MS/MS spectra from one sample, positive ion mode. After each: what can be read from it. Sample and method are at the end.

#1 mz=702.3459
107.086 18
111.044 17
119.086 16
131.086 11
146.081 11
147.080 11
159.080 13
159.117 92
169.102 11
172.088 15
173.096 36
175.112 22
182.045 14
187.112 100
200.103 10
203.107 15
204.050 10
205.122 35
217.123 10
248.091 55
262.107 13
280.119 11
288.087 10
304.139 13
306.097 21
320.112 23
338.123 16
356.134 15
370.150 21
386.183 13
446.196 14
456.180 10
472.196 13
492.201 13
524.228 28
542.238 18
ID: By mass alone: 169.102 C13H13+, 159.117 C12H15+, 146.081 C6H12NO3+, 131.086 C10H11+, 119.086 C9H11+, 111.044 C6H7O2+, 107.086 C8H11+. No formula scored well. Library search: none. Observed at 244 s.

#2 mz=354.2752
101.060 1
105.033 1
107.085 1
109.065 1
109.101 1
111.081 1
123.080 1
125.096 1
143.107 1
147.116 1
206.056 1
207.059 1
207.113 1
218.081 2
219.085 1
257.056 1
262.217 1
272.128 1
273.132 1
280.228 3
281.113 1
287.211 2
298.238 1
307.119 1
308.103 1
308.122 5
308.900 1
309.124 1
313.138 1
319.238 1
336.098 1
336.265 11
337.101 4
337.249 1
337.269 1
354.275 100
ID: Best ion formula, uncertain: C19H36N3O3+. (p = 0.81). Observed at 245 s.
Peak assignments: m/z 101.060 C5H9O2+ | m/z 105.033 C7H5O+ | m/z 107.085 C8H11+ | m/z 109.065 C7H9O+ | m/z 109.101 C8H13+ | m/z 111.081 C7H11O+ | m/z 123.080 C8H11O+ | m/z 125.096 C8H13O+ | m/z 143.107 C8H15O2+ | m/z 147.116 C11H15+ | m/z 262.217 C17H28NO+ (loss of C2H8N2O2) | m/z 280.228 C17H30NO2+ (loss of C2H6N2O) | m/z 287.211 C18H27N2O+ (loss of CH9NO2) | m/z 298.238 C17H32NO3+ (loss of C2H4N2) | m/z 319.238 C19H31N2O2+ (loss of H2O + NH3) | m/z 336.265 C19H34N3O2+ (loss of H2O) | m/z 337.249 C19H33N2O3+ (loss of NH3) | m/z 354.275 C19H36N3O3+ precursor

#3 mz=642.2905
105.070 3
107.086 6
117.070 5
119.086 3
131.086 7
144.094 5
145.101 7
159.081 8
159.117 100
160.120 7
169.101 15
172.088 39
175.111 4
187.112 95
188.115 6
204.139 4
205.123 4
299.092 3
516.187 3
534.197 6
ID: By mass alone: 169.101 C13H13+, 159.117 C12H15+, 145.101 C11H13+, 131.086 C10H11+, 107.086 C8H11+. Tentative formulas, best first: C34H44NO11+, score 0.38. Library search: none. Observed at 246 s.

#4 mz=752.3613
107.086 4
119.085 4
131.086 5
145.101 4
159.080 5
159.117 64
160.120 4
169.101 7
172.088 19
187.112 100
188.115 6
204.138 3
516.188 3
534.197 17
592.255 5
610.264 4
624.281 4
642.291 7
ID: Tentatively COC1C=CC=C(C)C(=O)NC2=CC(=O)C(NCCOC3OC(CO)C(O)C(O)C3O)=C(CC(C)CC(OC)C(O)C(C)C=C(C)C1OC(N)=O)C2=O or a related isomer (C36H53N3O14, [M+H]+). (p = 0.51). Observed at 246 s.
Ranked candidates for C36H53N3O14 [M+H]+: COC1C=CC=C(C)C(=O)NC2=CC(=O)C(NCCOC3OC(CO)C(O)C(O)C3O)=C(CC(C)CC(OC)C(O)C(C)C=C(C)C1OC(N)=O)C2=O 0.51 | not listed 0.49
Peak assignments: m/z 107.086 C8H11+ | m/z 131.086 C10H11+ | m/z 145.101 C11H13+ | m/z 159.080 C11H11O+ | m/z 159.117 C12H15+ | m/z 169.101 C13H13+ | m/z 172.088 C12H12O+• | m/z 187.112 C13H15O+ | m/z 534.197 C26H32NO11+ | m/z 592.255 C33H38NO9+ | m/z 642.291 C34H44NO11+

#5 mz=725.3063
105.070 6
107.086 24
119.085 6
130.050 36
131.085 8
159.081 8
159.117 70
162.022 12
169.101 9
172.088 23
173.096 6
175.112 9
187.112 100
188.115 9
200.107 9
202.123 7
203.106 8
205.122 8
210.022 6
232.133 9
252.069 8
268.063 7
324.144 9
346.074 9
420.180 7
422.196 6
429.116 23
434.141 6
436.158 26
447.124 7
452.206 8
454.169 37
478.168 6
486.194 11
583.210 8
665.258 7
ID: By mass alone: 169.101 C13H13+, 159.117 C12H15+, 131.085 C10H11+, 130.050 C5H8NO3+, 119.085 C9H11+, 107.086 C8H11+, 105.070 C8H9+. Tentative formulas, best first: C41H45N2O10+, score 0.09. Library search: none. Observed at 247 s.

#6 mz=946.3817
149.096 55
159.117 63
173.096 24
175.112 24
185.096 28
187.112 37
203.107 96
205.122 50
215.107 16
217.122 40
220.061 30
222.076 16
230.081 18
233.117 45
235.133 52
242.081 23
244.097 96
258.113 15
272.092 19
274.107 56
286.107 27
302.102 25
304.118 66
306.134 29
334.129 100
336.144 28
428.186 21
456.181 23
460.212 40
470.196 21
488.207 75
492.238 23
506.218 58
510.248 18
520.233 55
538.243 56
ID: By mass alone: 159.117 C12H15+, 149.096 C10H13O+. No formula scored well. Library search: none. Observed at 247 s.

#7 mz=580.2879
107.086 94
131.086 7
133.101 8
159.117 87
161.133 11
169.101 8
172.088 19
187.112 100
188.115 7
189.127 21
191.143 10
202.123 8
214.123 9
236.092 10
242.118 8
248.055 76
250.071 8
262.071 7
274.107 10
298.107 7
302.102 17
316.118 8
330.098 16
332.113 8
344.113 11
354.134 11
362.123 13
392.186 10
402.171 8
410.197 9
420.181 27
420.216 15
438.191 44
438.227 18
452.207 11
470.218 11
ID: By mass alone: 169.101 C13H13+, 161.133 C12H17+, 159.117 C12H15+, 133.101 C10H13+, 131.086 C10H11+, 107.086 C8H11+. Tentative formulas, best first: C31H43NNaO8+, score 0.11. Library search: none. Observed at 248 s.

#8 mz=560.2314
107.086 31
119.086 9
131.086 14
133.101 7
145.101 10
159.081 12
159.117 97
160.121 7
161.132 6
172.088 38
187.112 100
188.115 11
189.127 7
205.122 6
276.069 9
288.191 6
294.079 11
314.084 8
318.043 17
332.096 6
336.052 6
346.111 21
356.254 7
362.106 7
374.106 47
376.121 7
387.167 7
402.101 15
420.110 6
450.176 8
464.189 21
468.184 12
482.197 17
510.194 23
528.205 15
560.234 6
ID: Best ion formula, uncertain: C32H35ClN3O4+. (p = 0.65). Observed at 248 s.
Peak assignments: m/z 107.086 C8H11+ | m/z 119.086 C9H11+ | m/z 131.086 C10H11+ | m/z 133.101 C10H13+ | m/z 145.101 C11H13+ | m/z 159.081 C11H11O+ | m/z 159.117 C12H15+ | m/z 161.132 C12H17+ | m/z 172.088 C9H15ClN+ | m/z 187.112 C13H15O+ | m/z 189.127 C13H17O+ | m/z 205.122 C13H17O2+ | m/z 288.191 C13H26N3O4+ | m/z 294.079 C17H13ClN3+ | m/z 318.043 C18H9ClN3O+ | m/z 332.096 C20H15ClN3+ | m/z 336.052 C18H11ClN3O2+ | m/z 346.111 C21H17ClN3+ | m/z 362.106 C21H17ClN3O+ | m/z 374.106 C22H17ClN3O+ | m/z 376.121 C22H19ClN3O+ | m/z 402.101 C23H17ClN3O2+ | m/z 420.110 C23H19ClN3O3+ | m/z 464.189 C30H27ClN3+ (loss of C2H8O4) | m/z 468.184 C29H27ClN3O+ (loss of C3H8O3) | m/z 482.197 C30H29ClN3O+ (loss of C2H6O3) | m/z 510.194 C31H29ClN3O2+ (loss of CH6O2) | m/z 528.205 C31H31ClN3O3+ (loss of CH4O) | m/z 560.234 C32H35ClN3O4+ precursor

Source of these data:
Organism or sample type: Streptomyces sp.
Mass spectrometer: Q Exactive
Preparation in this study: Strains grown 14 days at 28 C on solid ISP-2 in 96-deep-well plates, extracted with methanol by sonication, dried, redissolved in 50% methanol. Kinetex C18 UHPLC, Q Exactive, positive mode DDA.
Medium: ISP-2 agar
Method: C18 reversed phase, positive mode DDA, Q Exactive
Time: 14 days
Extract: methanol
Material: culture extract
Project: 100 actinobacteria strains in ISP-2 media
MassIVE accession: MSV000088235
